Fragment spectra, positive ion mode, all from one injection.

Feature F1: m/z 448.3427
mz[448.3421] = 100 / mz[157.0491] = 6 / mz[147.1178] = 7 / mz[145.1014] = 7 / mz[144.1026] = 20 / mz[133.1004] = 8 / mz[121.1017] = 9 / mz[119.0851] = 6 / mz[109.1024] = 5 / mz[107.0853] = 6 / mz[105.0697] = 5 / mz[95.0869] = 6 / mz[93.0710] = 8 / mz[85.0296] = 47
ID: Composition C27H46NO4+; not identified further. Class: Fatty Acyls. Elutes at 7.2 min.
Peaks: 93.0710 C7H9+; 105.0697 C8H9+; 107.0853 C8H11+; 119.0851 C9H11+; 121.1017 C9H13+; 133.1004 C10H13+; 144.1026 C7H14NO2+; 145.1014 C11H13+; 147.1178 C11H15+; 157.0491 C7H9O4+; 448.3421 precursor

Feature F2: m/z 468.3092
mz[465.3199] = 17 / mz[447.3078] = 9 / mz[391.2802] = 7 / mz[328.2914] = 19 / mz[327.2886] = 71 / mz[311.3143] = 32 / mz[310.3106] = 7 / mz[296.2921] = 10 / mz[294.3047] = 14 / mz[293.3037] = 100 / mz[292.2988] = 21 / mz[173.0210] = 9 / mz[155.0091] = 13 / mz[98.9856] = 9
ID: Composition C22H47NO7P+; not identified further. This scan alone may not settle the call. Elutes at 7.3 min.

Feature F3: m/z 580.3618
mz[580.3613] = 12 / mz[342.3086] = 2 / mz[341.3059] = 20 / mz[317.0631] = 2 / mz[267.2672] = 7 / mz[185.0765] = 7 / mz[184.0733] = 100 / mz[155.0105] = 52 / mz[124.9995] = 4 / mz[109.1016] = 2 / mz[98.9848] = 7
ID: C28H55NO9P+; most likely C28H54NO9P as [M+H]+. No structure assigned. Class: Glycerophospholipids. Elutes at 7.4 min.
Peaks: 98.9848 H4O4P+; 155.0105 C3H8O5P+; 184.0733 C5H15NO4P+; 341.3059 C21H41O3+; 580.3613 precursor

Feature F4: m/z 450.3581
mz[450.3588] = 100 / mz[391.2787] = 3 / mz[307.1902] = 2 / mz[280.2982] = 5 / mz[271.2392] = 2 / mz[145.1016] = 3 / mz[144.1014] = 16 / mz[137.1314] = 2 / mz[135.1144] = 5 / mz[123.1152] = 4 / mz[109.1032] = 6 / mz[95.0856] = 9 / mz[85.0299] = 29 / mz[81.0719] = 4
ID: Composition C27H48NO4+; not identified further. This scan alone may not settle the call. Elutes at 7.4 min.

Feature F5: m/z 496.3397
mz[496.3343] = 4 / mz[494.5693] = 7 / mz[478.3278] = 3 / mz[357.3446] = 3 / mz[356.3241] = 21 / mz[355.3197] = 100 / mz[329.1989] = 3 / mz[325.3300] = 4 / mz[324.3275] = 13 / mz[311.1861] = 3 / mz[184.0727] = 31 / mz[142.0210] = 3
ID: Composition C24H51NO7P+; not identified further. Elutes at 7.9 min.

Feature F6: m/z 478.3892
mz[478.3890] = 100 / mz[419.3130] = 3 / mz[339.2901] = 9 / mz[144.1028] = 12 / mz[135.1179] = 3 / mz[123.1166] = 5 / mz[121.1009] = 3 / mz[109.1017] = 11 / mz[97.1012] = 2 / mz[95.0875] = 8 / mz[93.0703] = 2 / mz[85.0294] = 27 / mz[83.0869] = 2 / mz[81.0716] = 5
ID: Composition C29H52NO4+; not identified further. Class: Fatty Acyls. This scan alone may not settle the call. Elutes at 7.9 min.
Peaks: 85.0294 C4H5O2+; 93.0703 C7H9+; 97.1012 C7H13+; 109.1017 C8H13+; 121.1009 C9H13+; 123.1166 C9H15+; 135.1179 C10H15+; 144.1028 C7H14NO2+; 339.2901 C21H39O3+; 478.3890 precursor

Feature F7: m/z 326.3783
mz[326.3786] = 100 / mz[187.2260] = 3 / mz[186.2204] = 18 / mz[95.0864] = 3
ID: Likely Didecyl-dimethylammonium, CCCCCCCCCC[N+](C)(C)CCCCCCCCCC or a close isomer (C22H48N, [M]+). Elutes at 8.0 min.

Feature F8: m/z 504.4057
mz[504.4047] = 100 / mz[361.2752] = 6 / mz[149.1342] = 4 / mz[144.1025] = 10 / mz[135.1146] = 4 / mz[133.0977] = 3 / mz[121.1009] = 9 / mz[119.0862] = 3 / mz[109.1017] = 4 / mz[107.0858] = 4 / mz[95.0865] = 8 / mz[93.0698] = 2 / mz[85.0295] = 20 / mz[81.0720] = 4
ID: Composition C31H54NO4+; not identified further. Elutes at 8.2 min.
Peaks: 85.0295 C4H5O2+; 93.0698 C7H9+; 95.0865 C7H11+; 107.0858 C8H11+; 109.1017 C8H13+; 119.0862 C9H11+; 121.1009 C9H13+; 144.1025 C7H14NO2+; 361.2752 C23H37O3+; 504.4047 precursor

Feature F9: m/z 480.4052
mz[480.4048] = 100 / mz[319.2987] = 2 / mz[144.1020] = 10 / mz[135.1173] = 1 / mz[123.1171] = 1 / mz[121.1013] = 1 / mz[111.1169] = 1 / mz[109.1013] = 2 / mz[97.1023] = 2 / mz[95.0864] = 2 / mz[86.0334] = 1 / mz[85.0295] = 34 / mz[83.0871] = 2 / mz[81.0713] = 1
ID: Composition C29H54NO4+; not identified further. This scan alone may not settle the call. Elutes at 8.3 min.

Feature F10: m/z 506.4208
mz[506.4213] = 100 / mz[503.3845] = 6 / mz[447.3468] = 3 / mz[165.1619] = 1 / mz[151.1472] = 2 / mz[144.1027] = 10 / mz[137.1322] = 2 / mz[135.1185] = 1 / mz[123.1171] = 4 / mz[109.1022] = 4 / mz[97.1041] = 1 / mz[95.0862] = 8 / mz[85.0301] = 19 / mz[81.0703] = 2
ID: Composition C31H56NO4+; not identified further. Class: Fatty Acyls. Elutes at 8.5 min.
Peaks: 81.0703 C6H9+; 95.0862 C7H11+; 109.1022 C8H13+; 123.1171 C9H15+; 137.1322 C10H17+; 144.1027 C7H14NO2+; 447.3468 C28H47O4+; 506.4213 precursor

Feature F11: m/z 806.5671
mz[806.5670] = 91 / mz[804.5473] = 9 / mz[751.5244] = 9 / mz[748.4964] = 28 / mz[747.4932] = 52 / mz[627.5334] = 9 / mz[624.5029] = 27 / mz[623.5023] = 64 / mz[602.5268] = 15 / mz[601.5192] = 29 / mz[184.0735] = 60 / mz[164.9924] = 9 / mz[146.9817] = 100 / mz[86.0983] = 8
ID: Composition C46H81NO8P+; not identified further. Class: Glycerophospholipids. Elutes at 8.6 min.
Peaks: 184.0735 C5H15NO4P+; 601.5192 C39H69O4+; 602.5268 C35H73NO4P+; 627.5334 C41H71O4+; 806.5670 precursor

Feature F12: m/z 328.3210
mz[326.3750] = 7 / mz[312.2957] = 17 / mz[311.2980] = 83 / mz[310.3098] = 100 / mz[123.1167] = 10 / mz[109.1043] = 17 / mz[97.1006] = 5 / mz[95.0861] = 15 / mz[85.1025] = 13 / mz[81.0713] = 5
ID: Best ion formula, uncertain: C20H42NO2+. The call may need more than this one scan. Elutes at 8.7 min.

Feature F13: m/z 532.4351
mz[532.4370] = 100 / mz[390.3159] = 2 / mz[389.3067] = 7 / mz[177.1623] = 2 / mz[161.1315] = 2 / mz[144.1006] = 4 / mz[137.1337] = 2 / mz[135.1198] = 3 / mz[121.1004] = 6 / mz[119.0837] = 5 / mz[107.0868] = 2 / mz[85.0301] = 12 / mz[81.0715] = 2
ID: Best ion formula, uncertain: C33H58NO4+. Elutes at 8.7 min.

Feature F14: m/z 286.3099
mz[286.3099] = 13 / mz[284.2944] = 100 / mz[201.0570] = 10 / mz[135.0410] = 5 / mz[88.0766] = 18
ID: Composition C18H40NO+; not identified further. Elutes at 8.8 min.

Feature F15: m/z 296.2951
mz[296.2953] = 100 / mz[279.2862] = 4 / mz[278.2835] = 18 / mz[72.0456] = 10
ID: Composition C19H38NO+; not identified further. Elutes at 9.0 min.

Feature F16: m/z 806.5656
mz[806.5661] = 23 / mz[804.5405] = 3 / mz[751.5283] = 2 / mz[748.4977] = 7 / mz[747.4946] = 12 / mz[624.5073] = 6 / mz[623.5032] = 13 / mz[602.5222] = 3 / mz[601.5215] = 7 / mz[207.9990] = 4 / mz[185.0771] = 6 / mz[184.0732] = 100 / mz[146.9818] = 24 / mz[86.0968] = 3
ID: C46H81NO8P+; most likely C46H80NO8P as [M+H]+. No structure assigned. Class: Glycerophospholipids. Elutes at 9.1 min.
Peaks: 184.0732 C5H15NO4P+; 601.5215 C39H69O4+; 747.4946 C43H72O8P+; 806.5661 precursor

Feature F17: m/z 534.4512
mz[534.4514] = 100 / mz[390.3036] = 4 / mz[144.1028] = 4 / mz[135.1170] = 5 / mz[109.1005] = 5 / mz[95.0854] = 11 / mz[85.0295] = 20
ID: Best ion formula, uncertain: C33H60NO4+. Elutes at 9.3 min.
Peaks: 85.0295 C4H5O2+; 95.0854 C7H11+; 109.1005 C8H13+; 135.1170 C10H15+; 144.1028 C7H14NO2+; 534.4514 precursor

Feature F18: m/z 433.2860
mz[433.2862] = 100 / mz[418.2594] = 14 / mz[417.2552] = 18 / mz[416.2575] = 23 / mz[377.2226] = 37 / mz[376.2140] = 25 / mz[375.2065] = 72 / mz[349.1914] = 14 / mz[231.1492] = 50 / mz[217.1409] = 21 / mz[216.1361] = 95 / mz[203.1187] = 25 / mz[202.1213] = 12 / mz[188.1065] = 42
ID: Composition C28H37N2O2+; not identified further. Class: Quinolines and derivatives. Elutes at 9.3 min.
Peaks: 188.1065 C12H14NO+; 203.1187 C12H15N2O+; 231.1492 C14H19N2O+; 349.1914 C22H25N2O2+; 375.2065 C24H27N2O2+; 376.2140 C24H28N2O2+•; 377.2226 C24H29N2O2+; 416.2575 C28H34NO2+; 417.2552 C27H33N2O2+; 433.2862 precursor

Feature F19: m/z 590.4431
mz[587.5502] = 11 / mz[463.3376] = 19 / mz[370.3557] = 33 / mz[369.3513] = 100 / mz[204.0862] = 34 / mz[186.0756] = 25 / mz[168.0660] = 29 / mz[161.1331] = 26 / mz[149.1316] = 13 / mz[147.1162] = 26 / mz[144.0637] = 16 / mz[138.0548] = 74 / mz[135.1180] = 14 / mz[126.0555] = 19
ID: Tentatively CC(=O)NC1C(OC2CCC3(C)C(=CCC4C3CCC3(C)C(C(C)CCCC(C)C)CCC43)C2)OC(CO)C(O)C1O (C35H59NO6, [M+H]+). Elutes at 9.3 min.
Chance of each structure for C35H59NO6 [M+H]+: CC(=O)NC1C(OC2CCC3(C)C(=CCC4C3CCC3(C)C(C(C)CCCC(C)C)CCC43)C2)OC(CO)C(O)C1O, p=0.67; something else, p=0.33
Peaks: 126.0555 C6H8NO2+; 135.1180 C10H15+; 138.0548 C7H8NO2+; 147.1162 C11H15+; 161.1331 C12H17+; 168.0660 C8H10NO3+; 186.0756 C8H12NO4+; 204.0862 C8H14NO5+; 369.3513 C27H45+

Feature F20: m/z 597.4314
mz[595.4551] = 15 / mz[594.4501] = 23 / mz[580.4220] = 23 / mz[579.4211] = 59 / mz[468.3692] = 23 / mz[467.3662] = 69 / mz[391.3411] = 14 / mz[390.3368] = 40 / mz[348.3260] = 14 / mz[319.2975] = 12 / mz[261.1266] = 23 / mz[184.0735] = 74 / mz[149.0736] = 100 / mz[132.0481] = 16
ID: Losses from the precursor: H2O to 579.4211. No confident formula. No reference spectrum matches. Elutes at 9.4 min.

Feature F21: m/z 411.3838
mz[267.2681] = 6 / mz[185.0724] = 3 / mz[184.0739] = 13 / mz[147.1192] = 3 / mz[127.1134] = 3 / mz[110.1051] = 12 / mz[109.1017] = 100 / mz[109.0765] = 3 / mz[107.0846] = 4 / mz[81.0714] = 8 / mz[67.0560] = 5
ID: Ranked ion formulas (unconfirmed): C26H51O3+ (score 0.67, explains 37%). Assuming C26H51O3+: fragment formulas: 267.2681 C18H35O+, 109.1017 C8H13+. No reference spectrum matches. Elutes at 9.8 min.

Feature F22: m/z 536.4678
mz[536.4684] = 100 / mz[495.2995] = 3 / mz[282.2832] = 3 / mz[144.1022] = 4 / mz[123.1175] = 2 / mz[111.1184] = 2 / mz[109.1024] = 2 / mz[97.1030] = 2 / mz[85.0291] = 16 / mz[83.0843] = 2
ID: Ranked ion formulas (unconfirmed): C33H62NO4+ (score 0.61, explains 45%). Assuming C33H62NO4+: fragment formulas: 144.1022 C7H14NO2+, 123.1175 C9H15+, 85.0291 C4H5O2+. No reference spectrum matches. Elutes at 9.8 min.

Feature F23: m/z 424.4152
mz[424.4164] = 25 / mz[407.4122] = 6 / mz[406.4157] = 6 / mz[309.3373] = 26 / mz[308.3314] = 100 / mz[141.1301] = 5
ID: Best ion formula, uncertain: C27H54NO2+. Elutes at 10.0 min.
Peaks: 308.3314 C21H42N+; 424.4164 precursor

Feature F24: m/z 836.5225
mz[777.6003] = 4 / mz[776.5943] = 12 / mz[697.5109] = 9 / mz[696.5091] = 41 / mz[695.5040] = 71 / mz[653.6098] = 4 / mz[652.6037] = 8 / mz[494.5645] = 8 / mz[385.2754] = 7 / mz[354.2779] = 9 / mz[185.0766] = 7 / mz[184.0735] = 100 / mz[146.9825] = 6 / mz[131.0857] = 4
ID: Best ion formula, uncertain: C49H75NO8P+. Class: Glycerophospholipids. Elutes at 10.0 min.
Peaks: 131.0857 C10H11+; 184.0735 C5H15NO4P+; 354.2779 C17H41NO4P+; 385.2754 C25H37O3+; 695.5040 C47H67O4+

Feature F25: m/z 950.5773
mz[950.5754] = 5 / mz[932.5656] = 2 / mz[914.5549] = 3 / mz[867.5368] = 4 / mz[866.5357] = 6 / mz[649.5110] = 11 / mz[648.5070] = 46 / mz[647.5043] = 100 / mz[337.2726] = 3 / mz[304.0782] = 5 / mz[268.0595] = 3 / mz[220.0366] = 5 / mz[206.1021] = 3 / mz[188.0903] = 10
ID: Best ion formula, uncertain: C51H85NO13P+. This ion alone may not settle the call. Elutes at 10.0 min.
Peaks: 220.0366 C7H11NO5P+; 866.5357 C50H77NO9P+; 950.5754 precursor

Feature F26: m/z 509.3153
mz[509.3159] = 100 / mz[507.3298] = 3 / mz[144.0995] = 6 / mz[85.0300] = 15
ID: Composition C30H47NaO3P+; not identified further. This ion alone may not settle the call. Elutes at 10.0 min.

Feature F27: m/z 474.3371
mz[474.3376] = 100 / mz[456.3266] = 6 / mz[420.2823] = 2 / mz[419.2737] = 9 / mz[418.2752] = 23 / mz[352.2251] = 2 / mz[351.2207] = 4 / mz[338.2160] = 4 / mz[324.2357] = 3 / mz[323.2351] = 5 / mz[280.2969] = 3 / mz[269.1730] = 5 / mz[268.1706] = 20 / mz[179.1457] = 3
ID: Losses from the precursor: H2O to 456.3266, C4H8 to 418.2752. Ranked ion formulas (unconfirmed): C32H44NO2+ (score 0.90, explains 47%). The first would be C32H43NO2 as [M+H]+. Assuming C32H44NO2+: peaks explained: 456.3266 C32H42NO+, 418.2752 C28H36NO2+, 268.1706 C18H22NO+. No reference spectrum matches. Elutes at 10.0 min.

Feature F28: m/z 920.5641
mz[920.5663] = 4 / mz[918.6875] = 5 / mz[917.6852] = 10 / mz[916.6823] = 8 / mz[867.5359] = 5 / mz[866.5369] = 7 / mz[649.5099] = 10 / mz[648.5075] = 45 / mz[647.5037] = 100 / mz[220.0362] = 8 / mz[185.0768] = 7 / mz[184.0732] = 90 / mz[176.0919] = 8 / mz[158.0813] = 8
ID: C50H83NO12P+; most likely C50H82NO12P as [M+H]+. No structure assigned. Class: Glycerophospholipids. Elutes at 10.1 min.
Chance of each structure for C50H82NO12P [M+H]+: CCC=CCC=CCC=CCC=CCC=CCC=CCCC(=O)OCC(COP(=O)([O-])OCC[N+](C)(C)C)OC(=O)CCCCC(=O)CC1C(O)CC(O)C1C=CC(O)CCCCC, p=0.10; CCC=CCC=CCC=CCC=CCC=CCC=CCCC(=O)OC(COC(=O)CCCC=CCC1C(O)CC(O)OC1C=CC(O)CCCCC)COP(=O)([O-])OCC[N+](C)(C)C, p=0.10; CCC=CCC=CCC=CCC=CCC=CCC=CCCC(=O)OCC(COP(=O)([O-])OCC[N+](C)(C)C)OC(=O)CCCC=CCC1C(O)CC(O)OC1C=CC(O)CCCCC, p=0.07; CCC=CCC=CCC=CCC=CCC=CCC=CCCC(=O)OC(COC(=O)CCCCC(=O)CC1C(O)CC(O)C1C=CC(O)CCCCC)COP(=O)([O-])OCC[N+](C)(C)C, p=0.05; something else, p=0.68
Peaks: 158.0813 C7H12NO3+; 176.0919 C7H14NO4+; 184.0732 C5H15NO4P+; 866.5369 C50H77NO9P+; 920.5663 precursor

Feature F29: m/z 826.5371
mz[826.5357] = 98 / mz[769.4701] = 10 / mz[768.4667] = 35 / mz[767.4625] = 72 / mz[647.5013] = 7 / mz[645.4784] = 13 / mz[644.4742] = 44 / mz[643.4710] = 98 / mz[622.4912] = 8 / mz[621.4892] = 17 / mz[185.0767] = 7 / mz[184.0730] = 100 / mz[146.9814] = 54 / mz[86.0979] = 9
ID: Best ion formula, uncertain: C46H78NNaO8P+. This ion alone may not settle the call. Elutes at 10.3 min.
Peaks: 146.9814 C2H5NaO4P+; 621.4892 C41H65O4+; 767.4625 C43H69NaO8P+; 826.5357 precursor

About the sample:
Source given for the study: food metagenome
Instrument: maXis
Sample metadata: setting: food; method: C18 RP-UHPLC, positive mode, Bruker maXis Impact; food type: Mouse; material: adult mouse; meat; extract: ethanol
Title: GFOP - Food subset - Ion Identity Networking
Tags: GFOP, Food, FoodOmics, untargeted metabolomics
